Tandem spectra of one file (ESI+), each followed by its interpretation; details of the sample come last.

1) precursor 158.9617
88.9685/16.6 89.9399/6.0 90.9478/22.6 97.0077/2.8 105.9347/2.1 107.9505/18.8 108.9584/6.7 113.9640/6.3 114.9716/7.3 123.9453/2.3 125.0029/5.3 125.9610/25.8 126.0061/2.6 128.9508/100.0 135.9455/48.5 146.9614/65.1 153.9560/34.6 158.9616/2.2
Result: Likely inorganic or metal-containing ion. (p = 0.80). RT 1.4 min.

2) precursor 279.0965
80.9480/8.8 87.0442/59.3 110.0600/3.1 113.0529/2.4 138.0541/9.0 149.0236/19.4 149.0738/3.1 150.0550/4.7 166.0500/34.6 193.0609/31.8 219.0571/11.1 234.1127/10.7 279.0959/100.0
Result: Small ions: 110.0600 C6H8NO+, 87.0442 C4H7O2+. Tentative formulas, best first: C13H15N2O5+ 0.25. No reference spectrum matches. RT 1.5 min.

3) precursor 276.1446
98.0963/39.6 [C6H12N+ (C6H10O6 lost)] 116.1069/7.2 [C6H14NO+ (C6H8O5 lost)] 144.1019/43.1 [C7H14NO2+ (C5H8O4 lost)] 230.1384/100.0 [C11H20NO4+ (CH2O2 lost)] 253.0645/13.5 276.1463/12.5 [C12H22NO6+ (precursor)]
Result: Ion C12H22NO6+, likely [M+H]+ of C12H21NO6; structure open. (p = 0.89). RT 1.4 min.

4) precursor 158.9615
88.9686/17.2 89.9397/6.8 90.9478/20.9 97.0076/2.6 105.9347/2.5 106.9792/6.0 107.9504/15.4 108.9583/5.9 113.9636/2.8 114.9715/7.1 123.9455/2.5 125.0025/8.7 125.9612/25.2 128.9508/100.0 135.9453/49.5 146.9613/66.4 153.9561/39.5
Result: Likely inorganic or metal-containing ion. (p = 0.80). RT 1.5 min.

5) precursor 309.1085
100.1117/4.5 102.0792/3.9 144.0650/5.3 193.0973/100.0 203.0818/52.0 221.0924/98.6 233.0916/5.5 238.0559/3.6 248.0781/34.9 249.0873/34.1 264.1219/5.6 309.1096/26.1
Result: Likely calcium adduct ion: CaC8H21N4O6+. (p = 0.58). RT 1.4 min.

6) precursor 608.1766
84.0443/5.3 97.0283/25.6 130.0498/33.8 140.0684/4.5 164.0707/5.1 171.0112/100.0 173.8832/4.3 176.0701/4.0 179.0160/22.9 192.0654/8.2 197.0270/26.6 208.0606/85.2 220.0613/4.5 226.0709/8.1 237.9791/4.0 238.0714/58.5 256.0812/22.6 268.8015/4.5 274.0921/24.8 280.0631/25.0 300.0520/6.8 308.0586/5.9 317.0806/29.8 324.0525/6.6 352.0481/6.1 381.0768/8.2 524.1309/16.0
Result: Small ions: 130.0498 C5H8NO3+, 97.0283 C5H5O2+, 84.0443 C4H6NO+. No formula scored well. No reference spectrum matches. RT 1.5 min.

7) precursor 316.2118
77.9632/2.9 84.0808/3.0 85.0652/4.1 [C5H9O+] 99.0442/4.4 [C5H7O2+] 101.1217/2.8 102.0917/4.1 [C5H12NO+] 115.0062/2.5 116.0698/2.8 116.1068/14.5 [C6H14NO+] 123.1168/5.0 [C9H15+ (C7H15NO5 lost)] 149.0604/2.7 159.0652/18.5 [C7H11O4+ (C9H19NO lost)] 173.1291/3.9 176.0917/16.2 [C7H14NO4+ (C9H16O lost)] 213.7766/3.1 216.1235/77.1 [C10H18NO4+ (C6H12O lost)] 316.2113/100.0 [C16H30NO5+ (precursor)]
Result: [M+H]+ of C16H29NO5; best candidate, uncertain: COC(=O)CCC(=O)OCCN1C(C)(C)CC(O)CC1(C)C. (p = 0.63). RT 1.5 min.
Structure candidates for C16H29NO5 [M+H]+, most likely first: 63% COC(=O)CCC(=O)OCCN1C(C)(C)CC(O)CC1(C)C; 6% C=C(CC(=O)OC)OOCCN1C(C)(C)CC(O)CC1(C)C; 3% COC(=O)CCC(=O)OCCN1C(C)(C)CCC(O)C1(C)C; 28% not listed

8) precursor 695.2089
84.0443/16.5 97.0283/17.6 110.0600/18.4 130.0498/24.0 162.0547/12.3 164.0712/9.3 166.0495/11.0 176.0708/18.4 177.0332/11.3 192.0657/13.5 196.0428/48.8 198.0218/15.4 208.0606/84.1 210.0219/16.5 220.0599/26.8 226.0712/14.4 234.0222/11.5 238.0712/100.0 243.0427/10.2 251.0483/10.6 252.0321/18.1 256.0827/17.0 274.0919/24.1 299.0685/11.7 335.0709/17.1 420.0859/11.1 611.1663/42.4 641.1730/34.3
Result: Small ions: 130.0498 C5H8NO3+, 110.0600 C6H8NO+, 97.0283 C5H5O2+, 84.0443 C4H6NO+. Possible markers: 84.0443 (glutamate or glutamine fragment). Tentative formulas, best first: C35H39N2O9S2+ 0.15. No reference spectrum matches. RT 1.3 min.

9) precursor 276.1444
98.0965/41.4 [C6H12N+ (C6H10O6 lost)] 144.1021/33.7 [C7H14NO2+ (C5H8O4 lost)] 230.1388/100.0 [C11H20NO4+ (CH2O2 lost)] 253.0639/5.4 276.1440/10.2 [C12H22NO6+ (precursor)]
Result: Ion C12H22NO6+, likely [M+H]+ of C12H21NO6; structure open. (p = 0.85). RT 1.3 min.

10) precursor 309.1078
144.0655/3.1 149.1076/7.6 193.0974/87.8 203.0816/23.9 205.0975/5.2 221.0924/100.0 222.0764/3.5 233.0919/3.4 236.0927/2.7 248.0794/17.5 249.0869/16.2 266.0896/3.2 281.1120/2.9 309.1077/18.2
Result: Likely calcium adduct ion: CaC8H21N4O6+. (p = 0.58). RT 1.5 min.

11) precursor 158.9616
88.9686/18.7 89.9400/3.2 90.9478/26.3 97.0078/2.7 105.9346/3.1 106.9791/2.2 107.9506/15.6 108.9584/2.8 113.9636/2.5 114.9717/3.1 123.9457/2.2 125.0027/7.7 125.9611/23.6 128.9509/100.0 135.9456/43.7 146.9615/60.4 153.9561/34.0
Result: Likely inorganic or metal-containing ion. (p = 0.80). RT 1.6 min.

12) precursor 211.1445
80.9480/9.7 84.9595/2.3 86.0965/50.5 [C5H12N+ (C6H7NO2 lost)] 98.0600/15.9 [C5H8NO+ (C6H11NO lost)] 122.0962/3.2 [C8H12N+ (C3H7NO2 lost)] 183.1491/11.8 [C10H19N2O+ (CO lost)] 201.8347/2.4 211.1443/100.0 [C11H19N2O2+ (precursor)]
Result: [M+H]+ of C11H18N2O2; a weak lead is Cyclo(proline-leucine), CC(C)CC1NC(=O)C2CCCN2C1=O or something close to it. (p = 0.53). RT 1.5 min.
Structure candidates for C11H18N2O2 [M+H]+, most likely first: 44% Cyclo(proline-leucine), CC(C)CC1NC(=O)C2CCCN2C1=O; 56% not listed

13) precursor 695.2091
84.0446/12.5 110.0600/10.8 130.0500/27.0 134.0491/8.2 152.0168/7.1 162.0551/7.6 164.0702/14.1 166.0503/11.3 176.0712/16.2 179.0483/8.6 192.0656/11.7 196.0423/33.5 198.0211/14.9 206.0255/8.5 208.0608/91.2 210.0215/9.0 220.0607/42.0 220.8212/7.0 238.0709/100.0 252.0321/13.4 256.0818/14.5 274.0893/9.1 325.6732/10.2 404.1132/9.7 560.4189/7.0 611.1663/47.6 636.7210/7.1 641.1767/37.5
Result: Precursor loses 3 H2O to 641.1767. Small ions: 130.0500 C5H8NO3+, 110.0600 C6H8NO+, 84.0446 C4H6NO+. No formula scored well. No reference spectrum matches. RT 1.4 min.

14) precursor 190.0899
76.0219/3.3 86.0964/28.8 [C5H12N+ (C3H4O2S lost)] 86.9901/8.1 [C3H3OS+ (C5H13NO lost)] 101.0420/100.0 [C5H9S+ (C3H7NO2 lost)] 105.0006/8.4 [C3H5O2S+ (C5H11N lost)] 120.0121/2.5 130.0865/2.6 144.0843/11.2 [C7H14NS+ (CH2O2 lost)] 166.9811/2.2 173.0630/38.2 [C8H13O2S+ (NH3 lost)] 190.0897/24.9 [C8H16NO2S+ (precursor)]
Result: [M+H]+ of C8H15NO2S; best candidate, uncertain: 2-(2-methylpropyl)-1,3-thiazolidine-4-carboxylic acid, CC(C)CC1NC(C(=O)O)CS1. (p = 0.66). RT 1.5 min.
Structure candidates for C8H15NO2S [M+H]+, most likely first: 66% 2-(2-methylpropyl)-1,3-thiazolidine-4-carboxylic acid, CC(C)CC1NC(C(=O)O)CS1; 5% 2-butan-2-yl-1,3-thiazolidine-4-carboxylic acid, CCC(C)C1NC(C(=O)O)CS1; 29% not listed

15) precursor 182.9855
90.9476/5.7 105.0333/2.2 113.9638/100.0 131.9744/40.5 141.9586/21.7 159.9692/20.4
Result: Likely inorganic or metal-containing ion. (p = 0.80). RT 1.5 min.

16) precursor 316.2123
81.0700/2.0 84.0808/4.5 [C5H10N+] 99.0442/3.7 [C5H7O2+] 102.0914/5.3 [C5H12NO+] 115.0391/4.8 [C5H7O3+] 123.1168/1.9 159.0654/19.9 [C7H11O4+ (C9H19NO lost)] 176.0920/21.4 [C7H14NO4+ (C9H16O lost)] 216.1234/86.9 [C10H18NO4+ (C6H12O lost)] 316.2119/100.0 [C16H30NO5+ (precursor)]
Result: [M+H]+ of C16H29NO5; best candidate, uncertain: COC(=O)CCC(=O)OCCN1C(C)(C)CC(O)CC1(C)C. (p = 0.66). RT 1.3 min.
Structure candidates for C16H29NO5 [M+H]+, most likely first: 66% COC(=O)CCC(=O)OCCN1C(C)(C)CC(O)CC1(C)C; 6% C=C(CC(=O)OC)OOCCN1C(C)(C)CC(O)CC1(C)C; 3% COC(=O)CCC(=O)OCCN1C(C)(C)CCC(O)C1(C)C; 25% not listed

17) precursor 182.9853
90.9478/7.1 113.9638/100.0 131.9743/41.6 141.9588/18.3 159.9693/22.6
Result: Likely inorganic or metal-containing ion. (p = 0.80). RT 1.6 min.

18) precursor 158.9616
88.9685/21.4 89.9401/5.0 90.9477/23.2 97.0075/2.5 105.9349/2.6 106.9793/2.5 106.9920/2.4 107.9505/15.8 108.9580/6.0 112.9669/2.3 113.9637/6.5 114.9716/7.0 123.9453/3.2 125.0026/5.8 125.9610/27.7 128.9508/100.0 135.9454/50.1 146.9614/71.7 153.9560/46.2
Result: Likely inorganic or metal-containing ion. (p = 0.80). RT 1.3 min.

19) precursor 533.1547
76.9481/4.1 122.9205/3.9 130.0504/10.0 [C5H8NO3+] 138.0551/4.8 [C7H8NO2+] 166.0499/9.9 [C8H8NO3+] 170.0275/7.9 [C7H8NO2S+] 177.0328/44.8 179.0487/24.1 194.0451/5.9 [C9H8NO4+] 196.0428/100.0 [C9H10NO2S+] 198.0213/19.2 [C8H8NO3S+] 210.0218/32.7 [C9H8NO3S+] 231.0438/6.0 233.0603/8.7 [C16H9O2+] 234.0224/5.6 [C11H8NO3S+] 251.0482/20.5 299.0690/30.6 [C12H15N2O5S+] 309.0547/5.9 [C13H13N2O5S+] 337.0497/4.6 [C14H13N2O6S+ (C6H16N2O5 lost)] 354.0768/8.5 458.1223/6.0 [C18H24N3O9S+ (C2H5NO2 lost)] 533.1523/5.9 [C20H29N4O11S+ (precursor)]
Result: Ion C20H29N4O11S+, likely [M+H]+ of C20H28N4O11S; structure open. Class: Carboxylic acids and derivatives. (p = 0.79). RT 1.5 min.

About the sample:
Organism: Zea mays
MS platform: Q-Exactive
Preparation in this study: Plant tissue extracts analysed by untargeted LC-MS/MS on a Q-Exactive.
Run details: treatment: uninoculated control; material: root; time: time point T4
Dataset: Corn Time Laps II
Keywords: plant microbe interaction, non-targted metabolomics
